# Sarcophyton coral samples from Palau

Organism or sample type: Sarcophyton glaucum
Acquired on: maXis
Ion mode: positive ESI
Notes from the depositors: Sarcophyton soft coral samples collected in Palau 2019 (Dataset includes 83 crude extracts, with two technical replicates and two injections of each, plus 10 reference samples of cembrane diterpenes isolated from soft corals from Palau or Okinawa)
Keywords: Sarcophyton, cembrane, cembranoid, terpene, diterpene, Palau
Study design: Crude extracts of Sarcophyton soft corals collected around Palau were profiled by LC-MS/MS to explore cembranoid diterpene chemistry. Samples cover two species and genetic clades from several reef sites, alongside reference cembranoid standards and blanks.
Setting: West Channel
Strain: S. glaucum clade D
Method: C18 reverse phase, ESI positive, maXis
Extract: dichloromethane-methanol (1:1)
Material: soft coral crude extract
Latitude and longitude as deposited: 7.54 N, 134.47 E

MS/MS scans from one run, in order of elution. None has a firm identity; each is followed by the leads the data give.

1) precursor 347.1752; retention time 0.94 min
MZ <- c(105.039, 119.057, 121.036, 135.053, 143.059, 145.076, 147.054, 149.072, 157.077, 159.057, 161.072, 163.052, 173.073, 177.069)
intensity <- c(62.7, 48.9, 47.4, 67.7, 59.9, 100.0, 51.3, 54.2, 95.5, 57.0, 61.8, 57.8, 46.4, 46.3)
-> Fragments with one fitting formula: 145.076 C9H9N2+.

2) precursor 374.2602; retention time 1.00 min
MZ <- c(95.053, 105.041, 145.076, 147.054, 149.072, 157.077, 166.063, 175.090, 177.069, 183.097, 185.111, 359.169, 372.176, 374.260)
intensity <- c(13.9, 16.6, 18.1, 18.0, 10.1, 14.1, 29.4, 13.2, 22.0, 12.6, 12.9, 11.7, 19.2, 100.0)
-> Fragments with one fitting formula: 145.076 C9H9N2+.

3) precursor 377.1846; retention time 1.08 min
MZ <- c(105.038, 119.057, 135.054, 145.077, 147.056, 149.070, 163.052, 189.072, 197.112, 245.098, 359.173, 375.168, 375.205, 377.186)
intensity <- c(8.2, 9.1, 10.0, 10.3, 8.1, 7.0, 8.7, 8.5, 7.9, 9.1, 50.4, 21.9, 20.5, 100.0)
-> Mass differences fit H2O to 359.173.

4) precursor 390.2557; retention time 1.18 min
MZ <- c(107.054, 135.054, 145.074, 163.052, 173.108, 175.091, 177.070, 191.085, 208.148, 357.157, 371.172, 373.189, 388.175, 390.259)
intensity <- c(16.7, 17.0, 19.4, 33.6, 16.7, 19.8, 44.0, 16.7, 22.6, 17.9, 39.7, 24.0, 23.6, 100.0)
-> No confident match or formula.

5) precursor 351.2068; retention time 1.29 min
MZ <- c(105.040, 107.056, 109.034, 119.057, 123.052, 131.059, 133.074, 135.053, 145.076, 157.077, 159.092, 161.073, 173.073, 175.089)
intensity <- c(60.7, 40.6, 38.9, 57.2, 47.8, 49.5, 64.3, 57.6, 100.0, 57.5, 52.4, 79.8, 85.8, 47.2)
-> Fragments with one fitting formula: 159.092 C10H11N2+, 157.077 C10H9N2+, 145.076 C9H9N2+. Commonly read as 159.092 (tryptophan immonium), though other structures fit.

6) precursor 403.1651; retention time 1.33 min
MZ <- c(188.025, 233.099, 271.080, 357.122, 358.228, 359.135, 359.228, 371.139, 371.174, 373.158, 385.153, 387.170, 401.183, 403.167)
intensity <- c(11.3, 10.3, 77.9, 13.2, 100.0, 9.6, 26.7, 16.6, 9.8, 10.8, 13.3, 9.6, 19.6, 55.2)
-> Mass differences fit H2O to 385.153, CH4O to 371.139, C2H6O to 357.122.

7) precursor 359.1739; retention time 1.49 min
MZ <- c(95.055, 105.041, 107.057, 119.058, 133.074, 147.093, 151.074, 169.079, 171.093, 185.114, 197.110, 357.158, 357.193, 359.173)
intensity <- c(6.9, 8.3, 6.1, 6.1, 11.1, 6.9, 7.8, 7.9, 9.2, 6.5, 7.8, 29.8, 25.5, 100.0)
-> Unassigned.

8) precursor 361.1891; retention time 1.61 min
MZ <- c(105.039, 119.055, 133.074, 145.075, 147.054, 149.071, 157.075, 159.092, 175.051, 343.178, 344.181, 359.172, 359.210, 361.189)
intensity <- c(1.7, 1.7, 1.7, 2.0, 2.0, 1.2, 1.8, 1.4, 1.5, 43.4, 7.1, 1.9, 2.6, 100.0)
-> Best ion formula, uncertain: C21H26N2NaO2+.
Peak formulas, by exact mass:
  133.074: C6H10N2Na+
  145.075: C9H9N2+
  147.054: C8H7N2O+
  343.178: C21H24N2NaO+
  361.189: precursor

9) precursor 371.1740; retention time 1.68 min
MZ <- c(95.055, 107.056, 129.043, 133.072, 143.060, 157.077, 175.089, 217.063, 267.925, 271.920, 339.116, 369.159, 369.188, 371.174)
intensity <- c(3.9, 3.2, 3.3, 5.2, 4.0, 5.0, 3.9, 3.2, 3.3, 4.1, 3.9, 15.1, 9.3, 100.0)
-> Fragments with one fitting formula: 143.060 C9H7N2+.

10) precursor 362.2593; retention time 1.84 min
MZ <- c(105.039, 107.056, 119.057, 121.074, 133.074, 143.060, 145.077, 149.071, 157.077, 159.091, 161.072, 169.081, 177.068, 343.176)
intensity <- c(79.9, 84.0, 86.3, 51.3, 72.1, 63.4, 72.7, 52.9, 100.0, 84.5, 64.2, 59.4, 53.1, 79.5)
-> Fragments with one fitting formula: 159.091 C10H11N2+, 145.077 C9H9N2+, 143.060 C9H7N2+. Commonly read as 159.091 (tryptophan immonium), though other structures fit.

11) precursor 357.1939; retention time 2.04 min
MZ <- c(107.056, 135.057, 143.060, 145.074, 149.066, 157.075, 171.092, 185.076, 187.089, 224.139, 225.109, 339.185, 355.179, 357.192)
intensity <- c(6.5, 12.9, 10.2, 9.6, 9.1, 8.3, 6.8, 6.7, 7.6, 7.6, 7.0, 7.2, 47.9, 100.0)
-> Tentative formulas, best first: C17H30N2O4P+ 0.40. Fragments with one fitting formula: 171.092 C11H11N2+, 143.060 C9H7N2+.

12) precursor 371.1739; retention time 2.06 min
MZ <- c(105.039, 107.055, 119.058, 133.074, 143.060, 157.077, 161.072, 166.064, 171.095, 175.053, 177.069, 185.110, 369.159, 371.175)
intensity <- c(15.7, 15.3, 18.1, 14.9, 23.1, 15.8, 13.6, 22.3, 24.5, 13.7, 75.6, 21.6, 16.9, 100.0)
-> Fragments with one fitting formula: 143.060 C9H7N2+.

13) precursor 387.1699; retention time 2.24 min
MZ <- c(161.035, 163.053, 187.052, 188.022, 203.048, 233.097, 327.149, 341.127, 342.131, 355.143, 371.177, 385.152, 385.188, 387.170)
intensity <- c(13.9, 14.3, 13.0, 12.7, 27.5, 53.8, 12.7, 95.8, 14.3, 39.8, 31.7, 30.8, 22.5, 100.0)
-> Mass differences fit CH4O to 355.143, C2H6O to 341.127.

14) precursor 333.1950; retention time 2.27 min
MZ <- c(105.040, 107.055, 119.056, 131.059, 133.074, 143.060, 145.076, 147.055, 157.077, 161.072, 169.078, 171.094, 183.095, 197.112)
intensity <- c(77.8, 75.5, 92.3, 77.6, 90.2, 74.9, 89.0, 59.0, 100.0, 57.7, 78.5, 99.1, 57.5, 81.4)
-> Fragments with one fitting formula: 145.076 C9H9N2+, 143.060 C9H7N2+.

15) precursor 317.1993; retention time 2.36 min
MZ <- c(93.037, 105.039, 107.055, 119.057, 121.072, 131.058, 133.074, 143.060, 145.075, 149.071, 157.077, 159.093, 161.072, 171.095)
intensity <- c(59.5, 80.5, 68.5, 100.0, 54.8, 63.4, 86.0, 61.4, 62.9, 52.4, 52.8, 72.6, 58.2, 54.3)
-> Fragments with one fitting formula: 143.060 C9H7N2+.

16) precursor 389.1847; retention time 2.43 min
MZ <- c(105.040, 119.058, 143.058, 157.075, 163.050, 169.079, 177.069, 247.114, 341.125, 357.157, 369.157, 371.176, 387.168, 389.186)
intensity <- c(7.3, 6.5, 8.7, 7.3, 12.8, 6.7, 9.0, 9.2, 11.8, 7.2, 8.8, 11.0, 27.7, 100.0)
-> Mass differences fit CH4O to 357.157.

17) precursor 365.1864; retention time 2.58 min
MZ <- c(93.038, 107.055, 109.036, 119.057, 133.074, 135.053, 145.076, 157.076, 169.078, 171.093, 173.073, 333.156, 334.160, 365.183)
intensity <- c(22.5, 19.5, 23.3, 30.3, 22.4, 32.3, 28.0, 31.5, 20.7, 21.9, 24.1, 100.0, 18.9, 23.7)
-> Fragments with one fitting formula: 157.076 C10H9N2+, 145.076 C9H9N2+.

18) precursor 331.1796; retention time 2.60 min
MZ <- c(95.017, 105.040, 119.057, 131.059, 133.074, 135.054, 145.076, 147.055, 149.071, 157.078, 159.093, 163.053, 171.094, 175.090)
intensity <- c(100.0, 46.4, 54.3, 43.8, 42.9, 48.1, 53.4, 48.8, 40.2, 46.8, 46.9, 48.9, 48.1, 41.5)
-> Fragments with one fitting formula: 147.055 C8H7N2O+, 145.076 C9H9N2+.

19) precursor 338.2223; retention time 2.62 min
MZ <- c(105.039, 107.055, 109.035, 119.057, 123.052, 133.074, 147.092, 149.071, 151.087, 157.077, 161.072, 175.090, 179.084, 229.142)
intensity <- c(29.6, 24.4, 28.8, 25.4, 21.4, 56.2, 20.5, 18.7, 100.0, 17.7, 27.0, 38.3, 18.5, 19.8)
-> Fragments with one fitting formula: 147.092 C9H11N2+.

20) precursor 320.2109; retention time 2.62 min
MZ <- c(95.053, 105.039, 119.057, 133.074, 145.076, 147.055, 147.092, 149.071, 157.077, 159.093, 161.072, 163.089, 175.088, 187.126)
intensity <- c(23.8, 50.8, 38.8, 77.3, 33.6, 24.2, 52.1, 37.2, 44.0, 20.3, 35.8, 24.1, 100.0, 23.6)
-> Fragments with one fitting formula: 147.092 C9H11N2+, 145.076 C9H9N2+.

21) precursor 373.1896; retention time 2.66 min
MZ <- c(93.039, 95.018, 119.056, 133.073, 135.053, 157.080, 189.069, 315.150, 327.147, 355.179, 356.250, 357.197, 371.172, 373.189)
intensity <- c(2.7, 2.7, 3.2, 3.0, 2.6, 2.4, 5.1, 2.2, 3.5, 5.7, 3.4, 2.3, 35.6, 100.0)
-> Tentative formulas, best first: C17H30N2O5P+ 0.12. Mass differences fit H2O to 355.179.

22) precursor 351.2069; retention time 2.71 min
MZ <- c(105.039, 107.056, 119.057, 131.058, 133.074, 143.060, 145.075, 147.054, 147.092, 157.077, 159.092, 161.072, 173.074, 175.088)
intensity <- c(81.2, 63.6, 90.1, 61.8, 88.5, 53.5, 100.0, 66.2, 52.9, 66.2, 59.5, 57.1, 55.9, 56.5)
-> Fragments with one fitting formula: 159.092 C10H11N2+, 147.092 C9H11N2+, 143.060 C9H7N2+. Commonly read as 159.092 (tryptophan immonium), though other structures fit.

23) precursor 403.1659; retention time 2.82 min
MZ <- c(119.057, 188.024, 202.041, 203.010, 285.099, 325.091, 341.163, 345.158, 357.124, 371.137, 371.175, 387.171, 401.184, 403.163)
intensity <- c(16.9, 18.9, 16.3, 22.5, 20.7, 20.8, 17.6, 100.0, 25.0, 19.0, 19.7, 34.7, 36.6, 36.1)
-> Mass differences fit C2H6O to 357.124.

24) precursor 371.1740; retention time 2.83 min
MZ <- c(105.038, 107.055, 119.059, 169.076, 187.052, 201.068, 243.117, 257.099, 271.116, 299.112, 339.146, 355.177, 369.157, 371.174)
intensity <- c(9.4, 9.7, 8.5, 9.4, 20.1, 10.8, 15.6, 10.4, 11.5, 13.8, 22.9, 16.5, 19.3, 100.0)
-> Fragments with one fitting formula: 169.076 C11H9N2+.

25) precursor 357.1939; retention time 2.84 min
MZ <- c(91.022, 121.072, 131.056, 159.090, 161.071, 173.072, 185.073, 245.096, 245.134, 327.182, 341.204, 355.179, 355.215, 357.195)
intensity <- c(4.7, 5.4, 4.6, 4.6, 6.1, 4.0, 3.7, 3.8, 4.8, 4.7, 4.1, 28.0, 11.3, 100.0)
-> Mass differences fit CH2O to 327.182.

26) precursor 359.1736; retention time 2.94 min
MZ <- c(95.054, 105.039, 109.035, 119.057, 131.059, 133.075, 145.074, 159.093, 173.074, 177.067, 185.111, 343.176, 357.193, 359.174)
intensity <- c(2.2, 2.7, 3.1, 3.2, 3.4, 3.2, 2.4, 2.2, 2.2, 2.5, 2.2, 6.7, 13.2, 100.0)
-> No annotation.

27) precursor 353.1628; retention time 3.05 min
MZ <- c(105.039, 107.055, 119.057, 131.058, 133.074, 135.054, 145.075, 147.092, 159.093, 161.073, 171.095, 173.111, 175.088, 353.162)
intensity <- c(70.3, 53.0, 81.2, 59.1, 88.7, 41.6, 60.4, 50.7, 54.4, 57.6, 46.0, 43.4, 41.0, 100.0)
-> Fragments with one fitting formula: 147.092 C9H11N2+.

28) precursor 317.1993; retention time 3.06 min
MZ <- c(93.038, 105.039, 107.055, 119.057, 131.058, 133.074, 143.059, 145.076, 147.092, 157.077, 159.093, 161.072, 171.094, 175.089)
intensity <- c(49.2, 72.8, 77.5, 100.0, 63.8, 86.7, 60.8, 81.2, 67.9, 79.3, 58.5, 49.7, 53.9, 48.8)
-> Fragments with one fitting formula: 147.092 C9H11N2+, 145.076 C9H9N2+.

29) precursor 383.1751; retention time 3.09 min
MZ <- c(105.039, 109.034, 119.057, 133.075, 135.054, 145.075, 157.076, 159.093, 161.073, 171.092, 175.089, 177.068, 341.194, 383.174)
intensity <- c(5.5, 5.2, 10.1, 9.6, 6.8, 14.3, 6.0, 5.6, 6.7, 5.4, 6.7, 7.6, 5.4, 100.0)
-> Fragments with one fitting formula: 171.092 C11H11N2+, 157.076 C10H9N2+.
